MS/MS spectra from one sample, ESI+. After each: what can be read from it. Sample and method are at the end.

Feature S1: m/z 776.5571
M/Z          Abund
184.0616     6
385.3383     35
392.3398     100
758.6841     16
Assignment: The ion is C45H79NO7P+. A better scan would help confirm this. (p = 0.98). Observed at 59.3 min.

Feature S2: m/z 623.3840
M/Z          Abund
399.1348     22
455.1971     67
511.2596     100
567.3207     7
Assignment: Formula candidates: C38H56O5P+ (score 0.13, explains 100%). Observed at 59.3 min.

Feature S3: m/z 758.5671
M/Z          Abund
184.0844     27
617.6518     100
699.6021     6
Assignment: Ion formula probably C42H81NO8P+. A better scan would help confirm this. Some main peaks are unassigned, so the spectrum may be mixed. Observed at 59.1 min.

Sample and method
Organism: Homo sapiens
Acquired on: LTQ Orbitrap Velos
Run details: treatment: mock infection (control); time: 36 h; method: lipidomics LC-MS/MS, HSST3 column, positive mode; material: primary lung fibroblasts
Study: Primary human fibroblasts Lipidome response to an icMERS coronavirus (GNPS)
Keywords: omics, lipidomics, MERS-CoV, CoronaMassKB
